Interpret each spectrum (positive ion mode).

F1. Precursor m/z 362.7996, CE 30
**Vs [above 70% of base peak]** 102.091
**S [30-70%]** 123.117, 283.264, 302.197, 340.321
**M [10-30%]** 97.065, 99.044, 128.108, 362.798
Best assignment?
Small ions: 123.117 C9H15+, 102.091 C5H12NO+, 97.065 C6H9O+. The spectrum may be mixed. tR 516 s.

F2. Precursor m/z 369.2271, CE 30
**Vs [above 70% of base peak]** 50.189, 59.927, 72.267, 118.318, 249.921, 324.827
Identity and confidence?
Ion formula probably C20H33O6+. This ion alone may not settle the call. Much of the strong signal is not assigned to this ion. The spectrum may be mixed. tR 557 s.

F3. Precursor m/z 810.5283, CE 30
**Vs [above 70% of base peak]** 184.073 [C5H15NO4P+]
**M [10-30%]** 185.076, 186.078
**W [below 10%]** 86.096 [C5H12N+], 146.982, 187.081
What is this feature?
C44H77NO10P+; most likely C44H76NO10P as [M+H]+. No structure assigned. (p = 0.87) The spectrum may be mixed. tR 527 s.
Ranked candidates: 4% CCCCCCCCCCCCCCCC(=O)OCC(COP(=O)([O-])OCC[N+](C)(C)C)OC(=O)CCCC=CCC1C=CC(=O)C1=CC1OC1CCCCC as [M+H]+; 3% CCCCCC=CC=CC(=O)CCCCCCCC(=O)OC(COC(=O)CCCCCCCCc1oc(CCC)c(C)c1C)COP(=O)(O)OCC[N+](C)(C)C as [M+H]+; 3% CCC=CCC(O)C=CC=CCCCCCCCC(=O)OC(COC(=O)CCCCCCCCc1oc(CCC)c(C)c1C)COP(=O)(O)OCC[N+](C)(C)C as [M+H]+; 3% CCC=CCC(O)C=CC=CCCCCCCCC(=O)OCC(COP(=O)(O)OCC[N+](C)(C)C)OC(=O)CCCCCCCCc1oc(CCC)c(C)c1C as [M+H]+; 87% none of these

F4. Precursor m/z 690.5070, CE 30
**Vs [above 70% of base peak]** 561.487 [C36H65O4+ (CH8NO4P lost)]
**S [30-70%]** 184.073 [C5H15NO4P+], 537.441 [C33H62O3P+ (C4H11NO5 lost)], 569.638
Annotation?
C37H73NO8P+; most likely C37H72NO8P as [M+H]+. No structure assigned. (p = 0.72). tR 524 s.

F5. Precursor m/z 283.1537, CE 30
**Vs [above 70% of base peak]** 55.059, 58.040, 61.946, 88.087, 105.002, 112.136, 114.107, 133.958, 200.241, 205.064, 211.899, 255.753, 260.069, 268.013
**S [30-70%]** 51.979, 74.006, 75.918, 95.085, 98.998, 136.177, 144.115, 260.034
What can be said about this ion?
Ion formula probably C15H23O5+. This ion alone may not settle the call. Much of the strong signal is not assigned to this ion. tR 534 s.

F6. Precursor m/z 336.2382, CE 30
**Vs [above 70% of base peak]** 97.065 [C6H9O+], 101.060 [C5H9O2+]
**S [30-70%]** 92.902, 123.080 [C8H11O+], 167.050
Which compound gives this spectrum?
Ion formula C16H34NO6+; adduct and structure open. This scan alone may not settle the call. (p = 0.90) The spectrum may be mixed. tR 545 s.

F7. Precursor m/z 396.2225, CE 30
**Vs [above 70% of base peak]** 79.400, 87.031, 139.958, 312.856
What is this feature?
Ion formula probably C17H34NO9+. This ion alone may not settle the call. (p = 0.64). tR 533 s.

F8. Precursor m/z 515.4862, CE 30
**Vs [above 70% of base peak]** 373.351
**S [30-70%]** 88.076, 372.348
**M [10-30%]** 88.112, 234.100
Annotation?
Ion formula probably C31H64NO4+. What was isolated is the M+1 isotope of that ion. tR 516 s.

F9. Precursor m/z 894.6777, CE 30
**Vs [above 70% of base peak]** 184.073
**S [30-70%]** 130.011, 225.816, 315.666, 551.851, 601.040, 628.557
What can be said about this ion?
Ion formula probably C51H94N2O8P+. What was isolated is the M+1 isotope of that ion. tR 563 s.

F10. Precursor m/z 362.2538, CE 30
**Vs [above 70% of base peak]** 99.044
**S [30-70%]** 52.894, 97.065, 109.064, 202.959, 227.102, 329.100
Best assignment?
Ion formula probably C18H36NO6+. This scan alone may not settle the call. Much of the strong signal is not assigned to this ion. The spectrum may be mixed. tR 559 s.

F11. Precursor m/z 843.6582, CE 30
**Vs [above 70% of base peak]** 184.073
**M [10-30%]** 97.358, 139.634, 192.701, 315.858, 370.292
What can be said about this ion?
Ion formula probably C47H92N2O8P+. tR 554 s.

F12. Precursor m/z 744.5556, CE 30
**Vs [above 70% of base peak]** 184.073 [C5H15NO4P+]
**W [below 10%]** 174.573, 192.743, 193.695
Best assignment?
Ion formula probably C41H79NO8P+. tR 569 s.

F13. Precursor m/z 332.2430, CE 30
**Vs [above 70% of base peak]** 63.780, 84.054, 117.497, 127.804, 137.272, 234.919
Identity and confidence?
Ion formula probably C17H34NO5+. This scan alone may not settle the call. Much of the strong signal is not assigned to this ion. The spectrum may be mixed. tR 527 s.

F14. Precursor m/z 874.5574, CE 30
**Vs [above 70% of base peak]** 104.107 [C5H14NO+], 464.314
**S [30-70%]** 184.074, 524.316, 874.547 [C47H82NNaO10P+ precursor]
**M [10-30%]** 101.049, 163.017, 341.251, 352.408, 405.240, 522.932, 529.554, 665.237
Best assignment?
Ion formula probably C47H82NNaO10P+. This ion alone may not settle the call. (p = 0.83). tR 534 s.

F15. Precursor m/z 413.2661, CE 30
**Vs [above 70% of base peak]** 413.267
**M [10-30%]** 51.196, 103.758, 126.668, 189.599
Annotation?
Ion formula C24H38NaO4+; adduct and structure open. This scan alone may not settle the call. tR 546 s.

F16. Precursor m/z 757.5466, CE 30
**Vs [above 70% of base peak]** 184.073 [C5H15NO4P+]
**S [30-70%]** 185.076
**M [10-30%]** 186.078
What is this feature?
Ion formula probably C41H78N2O8P+. This ion alone may not settle the call. (p = 0.71). tR 520 s.

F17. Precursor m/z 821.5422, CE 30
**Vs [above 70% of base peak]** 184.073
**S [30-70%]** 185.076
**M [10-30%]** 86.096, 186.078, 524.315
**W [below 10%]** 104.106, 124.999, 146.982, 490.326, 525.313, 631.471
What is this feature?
Small ions: 104.106 C5H14NO+, 86.096 C5H12N+. The spectrum may be mixed. tR 533 s.

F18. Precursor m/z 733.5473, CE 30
**Vs [above 70% of base peak]** 184.073 [C5H15NO4P+]
**S [30-70%]** 185.076
**M [10-30%]** 186.078
**W [below 10%]** 86.096 [C5H12N+], 184.052
What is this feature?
Ion formula probably C39H78N2O8P+. This ion alone may not settle the call. (p = 0.76). tR 560 s.

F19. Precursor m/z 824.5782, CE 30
**Vs [above 70% of base peak]** 184.073 [C5H15NO4P+]
**W [below 10%]** 158.054, 217.796, 557.074, 786.335
Which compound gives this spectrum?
Tentatively the lipid PC 38:5;O (C46H82NO9P, [M+H]+). This scan alone may not settle the call. (p = 0.67). tR 510 s.

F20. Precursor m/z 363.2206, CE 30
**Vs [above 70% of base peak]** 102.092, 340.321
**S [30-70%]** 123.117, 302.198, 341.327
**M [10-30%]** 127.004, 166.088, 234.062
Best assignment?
Ion formula probably C17H32NO7+. What was isolated is the M+1 isotope of that ion. The spectrum may be mixed. tR 515 s.

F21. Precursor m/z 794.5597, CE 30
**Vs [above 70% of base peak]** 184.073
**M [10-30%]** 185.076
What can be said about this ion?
Ion formula probably C45H79NO8P+. tR 548 s.

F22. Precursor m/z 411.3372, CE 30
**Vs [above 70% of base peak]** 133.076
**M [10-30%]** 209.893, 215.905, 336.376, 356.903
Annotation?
Tentative formulas, best first: C27H43N2O+ (score 0.23, explains 37%). Small ions: 133.076 C8H9N2+. tR 547 s.

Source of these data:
Species: Caenorhabditis elegans
Mass spectrometer: Thermo Orbitrap ID-X Tribrid
Sample metadata: medium: NGM plates with OP50, 51 mM NaCl; genotype: osm-8(dr170) ptr-23(dr180) double mutant; method: positive mode lipidomics, C18; time: day 1 adult; material: whole worms (day 1 adults); sample source: C.Elegans tissue
Project: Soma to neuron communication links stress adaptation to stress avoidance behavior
